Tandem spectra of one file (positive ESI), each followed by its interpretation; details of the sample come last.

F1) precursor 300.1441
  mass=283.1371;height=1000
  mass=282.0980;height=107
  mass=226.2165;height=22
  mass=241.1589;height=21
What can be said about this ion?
Best ion formula, uncertain: C14H22NO6+. A better scan would help confirm this. Much of the strong signal is not assigned to this ion. RT 237 s.

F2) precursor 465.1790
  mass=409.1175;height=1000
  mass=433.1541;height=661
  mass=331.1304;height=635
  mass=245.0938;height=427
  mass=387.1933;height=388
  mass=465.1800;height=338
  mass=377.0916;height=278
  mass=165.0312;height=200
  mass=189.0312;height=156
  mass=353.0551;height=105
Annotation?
Losses from the precursor: CH4O to 433.1541, C4H8 to 409.1175. Tentative formulas, best first: C20H35O8P2+ (100% of fragment height). If right, neutral C20H34O8P2, [M+H]+. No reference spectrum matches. RT 249 s.

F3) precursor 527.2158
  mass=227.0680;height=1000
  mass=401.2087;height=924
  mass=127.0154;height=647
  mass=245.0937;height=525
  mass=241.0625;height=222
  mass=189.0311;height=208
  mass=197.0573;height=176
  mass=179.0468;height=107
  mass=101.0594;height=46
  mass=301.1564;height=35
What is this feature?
Likely formula C22H40O10P2 ([M+H]+, ion C22H41O10P2+). RT 259 s.
Structure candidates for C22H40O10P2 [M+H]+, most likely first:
- COP(=O)(OC)OCC(CO)(CO)COP(=O)(OC)Oc1ccc(C(C)(C)C)cc1C(C)(C)C (in silico): 0.14
- something else: 0.86

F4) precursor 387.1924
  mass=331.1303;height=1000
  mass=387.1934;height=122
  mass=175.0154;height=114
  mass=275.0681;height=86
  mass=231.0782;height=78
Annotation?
Losses from the precursor: C4H8 to 331.1303. Tentative formulas, best first: C19H32O6P+ (100% of fragment height). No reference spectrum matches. RT 259 s.

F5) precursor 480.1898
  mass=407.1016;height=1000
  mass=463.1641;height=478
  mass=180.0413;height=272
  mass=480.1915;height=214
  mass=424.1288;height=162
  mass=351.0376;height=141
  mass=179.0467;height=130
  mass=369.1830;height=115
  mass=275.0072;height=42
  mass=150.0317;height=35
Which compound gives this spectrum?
Losses from the precursor: NH3 to 463.1641, C4H8 to 424.1288. No confident formula. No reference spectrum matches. RT 263 s.

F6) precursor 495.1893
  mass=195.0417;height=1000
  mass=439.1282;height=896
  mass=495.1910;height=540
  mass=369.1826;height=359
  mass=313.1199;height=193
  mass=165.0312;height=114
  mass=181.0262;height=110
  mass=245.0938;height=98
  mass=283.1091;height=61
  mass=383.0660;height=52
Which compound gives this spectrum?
Losses from the precursor: C4H8 to 439.1282. Tentative formulas, best first: C21H37O9P2+ (96% of fragment height). If right, neutral C21H36O9P2, [M+H]+. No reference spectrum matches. RT 275 s.

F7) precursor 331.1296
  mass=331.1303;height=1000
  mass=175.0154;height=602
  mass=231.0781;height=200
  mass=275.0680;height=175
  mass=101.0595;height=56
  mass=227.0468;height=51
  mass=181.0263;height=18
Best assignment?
Losses from the precursor: C4H8 to 275.0680. Best ion formula, uncertain: C15H24O6P+. RT 276 s.
Structure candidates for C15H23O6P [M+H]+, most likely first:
- CCCCOP(=O)(OCC1(CO)COC1)Oc1ccccc1 (in silico): 0.15
- something else: 0.85

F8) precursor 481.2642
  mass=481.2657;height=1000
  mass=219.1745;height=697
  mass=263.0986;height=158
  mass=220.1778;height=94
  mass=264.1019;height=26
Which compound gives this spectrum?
The ion is C33H38OP+. RT 288 s.

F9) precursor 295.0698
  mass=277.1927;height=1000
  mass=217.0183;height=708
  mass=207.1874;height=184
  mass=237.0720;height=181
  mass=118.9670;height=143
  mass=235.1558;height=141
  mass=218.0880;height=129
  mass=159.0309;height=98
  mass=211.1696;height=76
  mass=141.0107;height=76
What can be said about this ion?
Best ion formula, uncertain: C18H16PS+. RT 296 s.

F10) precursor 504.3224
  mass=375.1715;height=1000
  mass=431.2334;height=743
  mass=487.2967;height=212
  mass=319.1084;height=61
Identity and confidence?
Losses from the precursor: NH3 to 487.2967. Best ion formula, uncertain: C29H47NO4P+. RT 305 s.
Structure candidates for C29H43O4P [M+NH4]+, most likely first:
- CC(C)(C)c1cc2c(c(C(C)(C)C)c1)OP(=O)(O)Oc1c(cc(C(C)(C)C)cc1C(C)(C)C)C2: 0.47
- something else: 0.53

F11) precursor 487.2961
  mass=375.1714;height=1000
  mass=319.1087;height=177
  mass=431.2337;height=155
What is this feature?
Losses from the precursor: C4H8 to 431.2337. Tentatively CC(C)(C)c1cc2c(c(C(C)(C)C)c1)OP(=O)(O)Oc1c(cc(C(C)(C)C)cc1C(C)(C)C)C2 (C29H43O4P, [M+H]+). RT 306 s.
Structure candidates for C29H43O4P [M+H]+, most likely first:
- CC(C)(C)c1cc2c(c(C(C)(C)C)c1)OP(=O)(O)Oc1c(cc(C(C)(C)C)cc1C(C)(C)C)C2: 0.54
- CC(C)(C)c1ccc2c(C(C)(C)C)c1Cc1c(C(C)(C)C)ccc(c1C(C)(C)C)OP(=O)(O)O2: 0.04
- COP1(=O)Oc2c(cc(C(C)(C)C)cc2C(C)(C)C)-c2cc(C(C)(C)C)cc(C(C)(C)C)c2O1: 0.04
- CC(C)(C)c1cc2c(c(C(C)(C)C)c1)Cc1c(cc(C(C)(C)C)cc1C(C)(C)C)OP(=O)(O)O2: 0.04
- something else: 0.34

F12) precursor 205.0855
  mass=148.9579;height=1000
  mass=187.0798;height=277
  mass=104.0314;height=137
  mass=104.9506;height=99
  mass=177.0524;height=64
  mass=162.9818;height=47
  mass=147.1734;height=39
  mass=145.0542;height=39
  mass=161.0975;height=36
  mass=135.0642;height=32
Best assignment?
Best ion formula, uncertain: C12H13O3+. A better scan would help confirm this. Much of the strong signal is not assigned to this ion. RT 314 s.

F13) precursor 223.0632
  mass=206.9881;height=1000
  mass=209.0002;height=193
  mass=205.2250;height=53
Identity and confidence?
Reads as siloxane background ion. A better scan would help confirm this. RT 317 s.

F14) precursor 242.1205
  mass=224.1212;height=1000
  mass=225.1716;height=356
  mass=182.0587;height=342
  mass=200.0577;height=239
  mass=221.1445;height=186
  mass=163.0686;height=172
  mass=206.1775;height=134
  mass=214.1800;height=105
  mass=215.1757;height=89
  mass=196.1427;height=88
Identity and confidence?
Best ion formula, uncertain: C12H20NO2S+. A better scan would help confirm this. Much of the strong signal is not assigned to this ion. RT 327 s.

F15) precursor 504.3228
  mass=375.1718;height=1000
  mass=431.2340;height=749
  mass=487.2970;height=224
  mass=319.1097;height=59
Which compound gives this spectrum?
Losses from the precursor: NH3 to 487.2970. Best ion formula, uncertain: C29H47NO4P+. RT 330 s.
Structure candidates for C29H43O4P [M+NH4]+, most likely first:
- CC(C)(C)c1cc2c(c(C(C)(C)C)c1)OP(=O)(O)Oc1c(cc(C(C)(C)C)cc1C(C)(C)C)C2: 0.47
- something else: 0.53

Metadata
Organism or sample type: Homo sapiens
Mass spectrometer: LTQ Velos ETD
Material: blood plasma
Clinical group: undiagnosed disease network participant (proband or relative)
Method: LC-MS/MS lipidomics, positive mode
Data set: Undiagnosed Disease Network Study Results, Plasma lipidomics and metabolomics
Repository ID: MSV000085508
